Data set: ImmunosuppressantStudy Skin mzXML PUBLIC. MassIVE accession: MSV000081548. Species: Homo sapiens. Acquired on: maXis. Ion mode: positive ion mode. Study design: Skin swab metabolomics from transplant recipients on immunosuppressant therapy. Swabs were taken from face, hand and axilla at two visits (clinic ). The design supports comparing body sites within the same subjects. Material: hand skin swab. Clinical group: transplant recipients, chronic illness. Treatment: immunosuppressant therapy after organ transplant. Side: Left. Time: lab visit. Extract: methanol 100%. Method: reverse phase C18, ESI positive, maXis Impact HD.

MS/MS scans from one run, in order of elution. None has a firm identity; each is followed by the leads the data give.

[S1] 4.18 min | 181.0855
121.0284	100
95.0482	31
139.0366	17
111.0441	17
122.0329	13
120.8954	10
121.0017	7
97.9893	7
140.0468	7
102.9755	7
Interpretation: Ion formula probably C10H13O3+. This spectrum alone may not be enough to confirm it.
Structure candidates for C10H12O3 [M+H]+, most likely first: Isopropylparaben, CC(C)OC(=O)c1ccc(O)cc1: 0.30; Propylparaben, CCCOC(=O)c1ccc(O)cc1: 0.23; none of these: 0.47
Peak assignments: 95.0482 = C6H7O+ loss of C4H6O2; 111.0441 = C6H7O2+ loss of C4H6O; 121.0284 = C7H5O2+ loss of C3H8O

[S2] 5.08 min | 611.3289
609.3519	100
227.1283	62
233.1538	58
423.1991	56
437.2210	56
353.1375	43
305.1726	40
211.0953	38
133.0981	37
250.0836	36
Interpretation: No annotation.

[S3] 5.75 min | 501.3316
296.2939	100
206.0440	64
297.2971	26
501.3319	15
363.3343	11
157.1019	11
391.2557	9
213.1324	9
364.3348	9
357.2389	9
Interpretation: Low-mass fragments fit 157.1019 C12H13+.

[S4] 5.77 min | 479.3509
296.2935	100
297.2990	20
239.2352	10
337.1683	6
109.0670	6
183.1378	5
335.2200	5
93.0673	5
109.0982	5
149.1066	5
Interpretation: Ion formula probably C24H51N2O5S+.
Structure candidates, most likely first: CCCCCCCCCCCCCCCC(=O)NCCC[N+](C)(C)CC(O)CS(=O)(=O)[O-] as [M+H]+: 0.32; CCCCCCCCCCCCCCCC(=O)NCCC[N+](C)(C)CCCOS(=O)(=O)O as [M]+: 0.03; none of these: 0.65
Peak assignments: 149.1066 = C9H13N2+; 183.1378 = C11H19O2+; 296.2935 = C19H38NO+ loss of C5H13NO4S

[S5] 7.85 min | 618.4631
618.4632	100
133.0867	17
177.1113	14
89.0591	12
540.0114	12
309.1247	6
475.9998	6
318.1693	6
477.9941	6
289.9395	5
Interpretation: Low-mass fragments fit 133.0867 C6H13O3+, 89.0591 C4H9O2+.

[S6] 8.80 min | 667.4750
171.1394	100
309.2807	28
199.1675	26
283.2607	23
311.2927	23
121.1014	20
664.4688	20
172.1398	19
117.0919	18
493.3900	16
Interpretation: Low-mass fragments fit 121.1014 C9H13+, 117.0919 C6H13O2+.

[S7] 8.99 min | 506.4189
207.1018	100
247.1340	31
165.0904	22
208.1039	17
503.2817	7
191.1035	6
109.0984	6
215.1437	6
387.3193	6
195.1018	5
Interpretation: Ion formula probably C31H56NO4+.
Peak assignments: 165.0904 = C10H13O2+; 195.1018 = C11H15O3+; 207.1018 = C12H15O3+; 215.1437 = C15H19O+; 247.1340 = C15H19O3+

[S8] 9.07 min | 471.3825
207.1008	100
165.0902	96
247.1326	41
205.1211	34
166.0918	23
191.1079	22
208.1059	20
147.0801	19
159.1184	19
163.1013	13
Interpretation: C31H51O3+; most likely C31H50O3 as [M+H]+. No structure assigned.
Structure candidates for C31H50O3 [M+H]+, most likely first: C=C(C)CCCC(C)CCCC(C)CCCC1(C)CCc2c(C)c(OC(C)=O)c(C)c(C)c2O1: 0.19; CC(=O)Oc1c(C)c(C)c2c(c1C)CCC(C)(CCCC(C)CCCC(C)CCC=C(C)C)O2: 0.06; CCCCCCCCCCCCCC=CCC1(C)CCc2c(C)c(OC(C)=O)c(C)c(C)c2O1: 0.04; none of these: 0.71
Peak assignments: 147.0801 = C10H11O+; 165.0902 = C10H13O2+; 191.1079 = C12H15O2+; 205.1211 = C13H17O2+; 207.1008 = C12H15O3+; 247.1326 = C15H19O3+

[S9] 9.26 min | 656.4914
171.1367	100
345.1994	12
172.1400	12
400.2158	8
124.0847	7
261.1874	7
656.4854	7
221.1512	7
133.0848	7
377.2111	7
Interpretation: Composition C33H70NO11+; not identified further. A better scan would help confirm this.
